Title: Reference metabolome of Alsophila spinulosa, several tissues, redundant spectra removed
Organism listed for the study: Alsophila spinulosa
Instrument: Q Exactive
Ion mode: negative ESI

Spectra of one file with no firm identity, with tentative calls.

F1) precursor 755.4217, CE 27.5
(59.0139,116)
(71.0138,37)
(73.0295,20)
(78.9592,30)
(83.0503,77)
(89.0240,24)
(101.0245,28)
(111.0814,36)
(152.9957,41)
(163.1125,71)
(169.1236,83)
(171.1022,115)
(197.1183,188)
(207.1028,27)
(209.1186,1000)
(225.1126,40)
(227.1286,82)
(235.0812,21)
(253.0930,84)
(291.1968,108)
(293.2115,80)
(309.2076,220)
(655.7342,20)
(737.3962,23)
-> Tentative formulas, best first: C39H63O14- (score 0.82, explains 88%); C32H68O17P- (score 0.15, explains 94%). Under C39H63O14-: assigned ions: 309.2076 C18H29O4-, 293.2115 C18H29O3-, 291.1968 C18H27O3-, 253.0930 C9H17O8-, 227.1286 C12H19O4-, 225.1126 C12H17O4-, 209.1186 C12H17O3-, 197.1183 C11H17O3-, 171.1022 C9H15O3-, 169.1236 C10H17O2-, 163.1125 C11H15O-, 83.0503 C5H7O-, 59.0139 C2H3O2-.

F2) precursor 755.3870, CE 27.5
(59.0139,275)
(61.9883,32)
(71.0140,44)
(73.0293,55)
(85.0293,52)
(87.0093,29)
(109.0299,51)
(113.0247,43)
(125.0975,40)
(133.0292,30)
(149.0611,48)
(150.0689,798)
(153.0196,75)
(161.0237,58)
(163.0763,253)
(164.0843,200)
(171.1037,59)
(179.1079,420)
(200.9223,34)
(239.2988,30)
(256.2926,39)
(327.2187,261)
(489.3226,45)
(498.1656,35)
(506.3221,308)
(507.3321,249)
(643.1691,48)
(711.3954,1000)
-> Ion C38H59O15-, likely [M-H]- of C38H60O15; structure open. (p = 0.72).
Peaks:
- 711.3954 = C37H59O13- loss of CO2
- 507.3321 = C29H47O7-
- 489.3226 = C29H45O6-
- 327.2187 = C18H31O5-
- 179.1079 = C11H15O2-
- 171.1037 = C9H15O3-
- 164.0843 = C10H12O2-•
- 163.0763 = C10H11O2-
- 161.0237 = C9H5O3-
- 153.0196 = C7H5O4-
- 150.0689 = C9H10O2-•
- 149.0611 = C9H9O2-
- 125.0975 = C8H13O-
- 113.0247 = C5H5O3-
- 109.0299 = C6H5O2-
- 85.0293 = C4H5O2-
- 73.0293 = C3H5O2-
- 71.0140 = C3H3O2-
- 59.0139 = C2H3O2-

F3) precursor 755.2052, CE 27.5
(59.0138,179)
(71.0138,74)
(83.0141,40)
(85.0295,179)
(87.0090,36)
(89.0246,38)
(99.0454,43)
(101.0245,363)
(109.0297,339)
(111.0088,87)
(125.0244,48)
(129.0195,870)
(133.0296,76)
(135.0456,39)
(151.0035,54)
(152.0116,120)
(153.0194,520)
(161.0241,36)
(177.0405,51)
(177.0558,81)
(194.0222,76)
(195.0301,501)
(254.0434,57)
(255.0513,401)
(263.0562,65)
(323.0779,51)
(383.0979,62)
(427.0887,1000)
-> Ion formula probably C33H39O20-. (p = 0.78).
Peaks:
- 427.0887 = C18H19O12-
- 383.0979 = C17H19O10-
- 323.0779 = C15H15O8-
- 263.0562 = C13H11O6-
- 255.0513 = C11H11O7-
- 195.0301 = C9H7O5-
- 177.0558 = C10H9O3-
- 177.0405 = C6H9O6-
- 153.0194 = C7H5O4-
- 152.0116 = C7H4O4-•
- 133.0296 = C8H5O2-
- 129.0195 = C5H5O4-
- 125.0244 = C6H5O3-
- 111.0088 = C5H3O3-
- 109.0297 = C6H5O2-
- 101.0245 = C4H5O3-
- 99.0454 = C5H7O2-
- 85.0295 = C4H5O2-
- 83.0141 = C4H3O2-
- 71.0138 = C3H3O2-
- 59.0138 = C2H3O2-

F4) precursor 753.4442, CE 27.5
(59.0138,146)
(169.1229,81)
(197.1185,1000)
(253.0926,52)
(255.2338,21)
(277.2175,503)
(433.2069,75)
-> Tentative formulas, best first: C40H65O13- (score 0.60, explains 81%). Under C40H65O13-: fragment formulas: 433.2069 C20H33O10-, 277.2175 C18H29O2-, 253.0926 C9H17O8-, 197.1185 C11H17O3-, 169.1229 C10H17O2-, 59.0138 C2H3O2-.

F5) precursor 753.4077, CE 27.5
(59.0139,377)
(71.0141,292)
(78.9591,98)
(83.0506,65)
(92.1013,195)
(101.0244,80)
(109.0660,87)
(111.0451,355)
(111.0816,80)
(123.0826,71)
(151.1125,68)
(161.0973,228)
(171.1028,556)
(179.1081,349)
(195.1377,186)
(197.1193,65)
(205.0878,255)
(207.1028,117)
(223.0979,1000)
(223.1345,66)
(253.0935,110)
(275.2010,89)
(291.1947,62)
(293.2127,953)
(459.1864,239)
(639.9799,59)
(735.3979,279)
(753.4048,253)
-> Ion formula probably C39H61O14-. (p = 0.78).
Peaks:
- 753.4048 = C39H61O14- (precursor)
- 735.3979 = C39H59O13- loss of H2O
- 459.1864 = C21H31O11-
- 293.2127 = C18H29O3-
- 275.2010 = C18H27O2-
- 253.0935 = C9H17O8-
- 223.1345 = C13H19O3-
- 223.0979 = C12H15O4-
- 207.1028 = C12H15O3-
- 205.0878 = C12H13O3-
- 197.1193 = C11H17O3-
- 179.1081 = C11H15O2-
- 171.1028 = C9H15O3-
- 161.0973 = C11H13O-
- 151.1125 = C10H15O-
- 111.0816 = C7H11O-
- 111.0451 = C6H7O2-
- 109.0660 = C7H9O-
- 101.0244 = C4H5O3-
- 83.0506 = C5H7O-
- 71.0141 = C3H3O2-
- 59.0139 = C2H3O2-

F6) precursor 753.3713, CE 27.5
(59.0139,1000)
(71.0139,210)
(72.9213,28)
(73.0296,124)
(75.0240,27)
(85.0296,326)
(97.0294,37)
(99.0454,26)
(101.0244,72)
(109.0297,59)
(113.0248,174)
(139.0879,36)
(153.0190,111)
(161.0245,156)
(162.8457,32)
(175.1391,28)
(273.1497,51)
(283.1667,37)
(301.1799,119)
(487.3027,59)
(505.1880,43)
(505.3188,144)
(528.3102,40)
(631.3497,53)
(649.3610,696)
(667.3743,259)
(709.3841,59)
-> Ion formula probably C38H57O15-. (p = 0.80).
Chance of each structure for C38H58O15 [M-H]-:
- COC1C(O)C(OC2CCC3(C)C(CCC4C3CCC3(C)C(C5=CC(=O)OC5)C(OC(C)=O)CC43O)C2)OC(C)C1OC1OC(CO)C(O)C(O)C1O 0.14
- something else 0.86
Peaks:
- 649.3610 = C35H53O11-
- 631.3497 = C35H51O10-
- 505.3188 = C29H45O7-
- 273.1497 = C17H21O3-
- 161.0245 = C9H5O3-
- 153.0190 = C7H5O4-
- 113.0248 = C5H5O3-
- 109.0297 = C6H5O2-
- 101.0244 = C4H5O3-
- 85.0296 = C4H5O2-
- 73.0296 = C3H5O2-
- 71.0139 = C3H3O2-
- 59.0139 = C2H3O2-

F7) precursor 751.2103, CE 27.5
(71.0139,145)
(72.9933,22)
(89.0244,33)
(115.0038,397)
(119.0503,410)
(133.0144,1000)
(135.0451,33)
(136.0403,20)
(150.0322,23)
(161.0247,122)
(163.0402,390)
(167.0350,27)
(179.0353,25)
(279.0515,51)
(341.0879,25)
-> Tentative formulas, best first: C34H39O19- (score 0.79, explains 97%). The first would be C34H40O19 as [M-H]-. Under C34H39O19-: assigned ions: 279.0515 C13H11O7-, 163.0402 C9H7O3-, 161.0247 C9H5O3-, 133.0144 C4H5O5-, 119.0503 C8H7O-, 115.0038 C4H3O4-, 71.0139 C3H3O2-.

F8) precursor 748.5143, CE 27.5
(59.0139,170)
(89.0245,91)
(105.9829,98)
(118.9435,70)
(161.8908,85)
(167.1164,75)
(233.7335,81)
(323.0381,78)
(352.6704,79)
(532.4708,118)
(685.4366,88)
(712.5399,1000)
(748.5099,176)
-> Losses from the precursor: HCl to 712.5399. By mass alone: 89.0245 C3H5O3-, 59.0139 C2H3O2-.

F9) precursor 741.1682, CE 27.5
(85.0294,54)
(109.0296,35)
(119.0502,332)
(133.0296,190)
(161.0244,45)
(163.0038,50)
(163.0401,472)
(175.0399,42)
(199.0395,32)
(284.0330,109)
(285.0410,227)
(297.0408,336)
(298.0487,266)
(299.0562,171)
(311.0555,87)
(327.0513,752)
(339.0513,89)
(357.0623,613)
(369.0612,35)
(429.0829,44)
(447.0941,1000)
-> Ion C35H33O18-, likely [M-H]- of C35H34O18; structure open. Likely class: Flavonoids. (p = 0.84).
Peaks:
- 447.0941 = C21H19O11-
- 429.0829 = C21H17O10-
- 357.0623 = C18H13O8-
- 339.0513 = C18H11O7-
- 327.0513 = C17H11O7-
- 311.0555 = C17H11O6-
- 299.0562 = C16H11O6-
- 298.0487 = C16H10O6-•
- 297.0408 = C16H9O6-
- 285.0410 = C15H9O6-
- 284.0330 = C15H8O6-•
- 175.0399 = C10H7O3-
- 163.0401 = C9H7O3-
- 161.0244 = C9H5O3-
- 133.0296 = C8H5O2-
- 119.0502 = C8H7O-
- 85.0294 = C4H5O2-

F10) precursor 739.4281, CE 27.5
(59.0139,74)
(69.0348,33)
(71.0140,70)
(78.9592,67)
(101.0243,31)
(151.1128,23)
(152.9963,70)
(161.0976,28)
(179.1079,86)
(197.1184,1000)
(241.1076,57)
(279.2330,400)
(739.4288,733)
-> By mass alone: 71.0140 C3H3O2-, 59.0139 C2H3O2-.

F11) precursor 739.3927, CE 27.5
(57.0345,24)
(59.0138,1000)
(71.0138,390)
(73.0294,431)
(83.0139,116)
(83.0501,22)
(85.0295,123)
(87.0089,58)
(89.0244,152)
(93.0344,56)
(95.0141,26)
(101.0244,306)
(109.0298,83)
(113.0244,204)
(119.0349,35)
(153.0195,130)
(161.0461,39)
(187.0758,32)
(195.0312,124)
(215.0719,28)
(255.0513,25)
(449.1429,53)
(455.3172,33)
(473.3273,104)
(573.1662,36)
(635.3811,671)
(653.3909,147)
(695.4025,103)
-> Ion formula probably C38H59O14-. (p = 0.51).
Peaks:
- 695.4025 = C37H59O12- loss of CO2
- 653.3909 = C35H57O11- loss of C3H2O3
- 635.3811 = C35H55O10-
- 473.3273 = C29H45O5-
- 153.0195 = C7H5O4-
- 113.0244 = C5H5O3-
- 109.0298 = C6H5O2-
- 101.0244 = C4H5O3-
- 93.0344 = C6H5O-
- 89.0244 = C3H5O3-
- 87.0089 = C3H3O3-
- 85.0295 = C4H5O2-
- 83.0139 = C4H3O2-
- 73.0294 = C3H5O2-
- 71.0138 = C3H3O2-
- 59.0138 = C2H3O2-

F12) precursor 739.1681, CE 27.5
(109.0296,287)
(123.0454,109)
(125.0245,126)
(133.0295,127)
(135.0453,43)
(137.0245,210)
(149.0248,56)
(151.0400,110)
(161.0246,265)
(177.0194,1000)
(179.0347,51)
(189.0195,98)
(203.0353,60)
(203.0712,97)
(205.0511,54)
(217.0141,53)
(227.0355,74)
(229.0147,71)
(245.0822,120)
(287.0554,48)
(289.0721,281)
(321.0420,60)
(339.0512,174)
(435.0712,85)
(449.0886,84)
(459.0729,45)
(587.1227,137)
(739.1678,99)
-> Likely cinchonain IIa, O=C1CC(c2ccc(O)c(O)c2)c2c(cc(O)c3c2OC(c2ccc(O)c(O)c2)C(O)C3c2c(O)cc(O)c3c2OC(c2ccc(O)c(O)c2)C(O)C3)O1 (C39H32O15, [M-H]-). Likely class: Flavonoids. (p = 0.72).
Chance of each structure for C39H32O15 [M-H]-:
- cinchonain IIa, O=C1CC(c2ccc(O)c(O)c2)c2c(cc(O)c3c2OC(c2ccc(O)c(O)c2)C(O)C3c2c(O)cc(O)c3c2OC(c2ccc(O)c(O)c2)C(O)C3)O1 0.72
- something else 0.28
Peaks:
- 739.1678 = C39H31O15- (precursor)
- 459.0729 = C25H15O9-
- 449.0886 = C24H17O9-
- 435.0712 = C23H15O9-
- 339.0512 = C18H11O7-
- 289.0721 = C15H13O6- (*c1c(O)cc(O)c2c1OC(c1ccc(O)c(O)c1)C(O)C2)
- 287.0554 = C15H11O6- (*c1c(O)cc(O)c2c1OC(c1ccc(O)c(O)c1)C(O)C2)
- 245.0822 = C14H13O4-
- 227.0355 = C13H7O4-
- 205.0511 = C11H9O4-
- 203.0712 = C12H11O3-
- 203.0353 = C11H7O4-
- 179.0347 = C9H7O4-
- 177.0194 = C9H5O4-
- 161.0246 = C9H5O3-
- 151.0400 = C8H7O3-
- 149.0248 = C8H5O3-
- 137.0245 = C7H5O3-
- 135.0453 = C8H7O2-
- 133.0295 = C8H5O2-
- 125.0245 = C6H5O3-
- 123.0454 = C7H7O2-
- 109.0296 = C6H5O2- (*c1ccc(O)c(O)c1)

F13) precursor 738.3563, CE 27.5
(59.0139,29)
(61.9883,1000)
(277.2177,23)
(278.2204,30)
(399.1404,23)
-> No confident match or formula.

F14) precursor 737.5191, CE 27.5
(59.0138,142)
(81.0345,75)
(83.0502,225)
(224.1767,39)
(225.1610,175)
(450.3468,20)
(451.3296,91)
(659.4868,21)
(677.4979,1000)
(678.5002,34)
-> Losses from the precursor: C2H4O2 to 677.4979. By mass alone: 83.0502 C5H7O-, 81.0345 C5H5O-, 59.0138 C2H3O2-.

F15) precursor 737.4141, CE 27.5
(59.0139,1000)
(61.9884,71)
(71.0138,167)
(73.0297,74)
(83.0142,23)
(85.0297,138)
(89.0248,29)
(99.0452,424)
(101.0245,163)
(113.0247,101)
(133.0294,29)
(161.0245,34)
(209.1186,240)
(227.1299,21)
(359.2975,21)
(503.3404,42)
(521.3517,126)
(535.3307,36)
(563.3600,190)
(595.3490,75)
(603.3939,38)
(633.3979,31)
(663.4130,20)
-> Tentative formulas, best first: C38H62N2O10P- (score 0.13, explains 97%). By mass alone: 113.0247 C5H5O3-, 101.0245 C4H5O3-, 99.0452 C5H7O2-, 85.0297 C4H5O2-, 73.0297 C3H5O2-, 71.0138 C3H3O2-, 59.0139 C2H3O2-.

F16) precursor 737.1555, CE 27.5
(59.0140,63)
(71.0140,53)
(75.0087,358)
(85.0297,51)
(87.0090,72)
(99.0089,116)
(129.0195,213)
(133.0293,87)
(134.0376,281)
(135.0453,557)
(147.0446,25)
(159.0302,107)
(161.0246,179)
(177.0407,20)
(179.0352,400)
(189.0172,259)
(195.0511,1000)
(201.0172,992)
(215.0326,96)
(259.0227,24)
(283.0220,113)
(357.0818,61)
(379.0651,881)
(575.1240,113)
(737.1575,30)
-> Tentative formulas, best first: C25H38O23P- (score 0.26, explains 100%). By mass alone: 159.0302 C6H7O5-, 129.0195 C5H5O4-, 99.0089 C4H3O3-, 87.0090 C3H3O3-, 85.0297 C4H5O2-, 75.0087 C2H3O3-, 71.0140 C3H3O2-, 59.0140 C2H3O2-.

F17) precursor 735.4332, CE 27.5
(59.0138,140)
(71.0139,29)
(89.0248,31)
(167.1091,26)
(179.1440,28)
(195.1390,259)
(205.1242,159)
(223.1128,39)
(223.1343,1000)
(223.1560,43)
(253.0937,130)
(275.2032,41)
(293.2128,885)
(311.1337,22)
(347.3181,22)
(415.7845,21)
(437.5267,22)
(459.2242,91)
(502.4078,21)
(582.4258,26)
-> Ion formula probably C40H63O12-. (p = 0.51).
Peaks:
- 459.2242 = C22H35O10-
- 293.2128 = C18H29O3-
- 253.0937 = C9H17O8-
- 223.1560 = C10H23O5-
- 223.1343 = C13H19O3-
- 205.1242 = C13H17O2-
- 195.1390 = C12H19O2-
- 59.0138 = C2H3O2-

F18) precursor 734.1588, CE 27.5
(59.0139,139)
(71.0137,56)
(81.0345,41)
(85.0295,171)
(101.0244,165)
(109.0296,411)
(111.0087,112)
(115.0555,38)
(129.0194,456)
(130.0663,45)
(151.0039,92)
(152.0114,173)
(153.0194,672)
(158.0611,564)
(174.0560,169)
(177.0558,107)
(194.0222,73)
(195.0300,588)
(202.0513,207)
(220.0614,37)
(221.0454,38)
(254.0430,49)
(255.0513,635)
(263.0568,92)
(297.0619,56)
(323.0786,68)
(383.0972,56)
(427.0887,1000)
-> Tentative formulas, best first: C32H32NO19- (score 0.25, explains 97%); C43H29NO9P- (score 0.09, explains 100%). By mass alone: 129.0194 C5H5O4-, 111.0087 C5H3O3-, 109.0296 C6H5O2-, 101.0244 C4H5O3-, 85.0295 C4H5O2-, 71.0137 C3H3O2-, 59.0139 C2H3O2-.

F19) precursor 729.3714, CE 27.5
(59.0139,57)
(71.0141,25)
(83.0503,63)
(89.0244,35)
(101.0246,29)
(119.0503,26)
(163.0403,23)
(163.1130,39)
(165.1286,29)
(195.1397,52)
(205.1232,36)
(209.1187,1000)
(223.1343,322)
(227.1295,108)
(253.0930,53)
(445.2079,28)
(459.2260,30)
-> Tentative formulas, best first: C36H57O15- (score 0.53, explains 97%). Under C36H57O15-: peaks explained: 253.0930 C9H17O8-, 227.1295 C12H19O4-, 223.1343 C13H19O3-, 209.1187 C12H17O3-, 195.1397 C12H19O2-, 83.0503 C5H7O-, 59.0139 C2H3O2-.
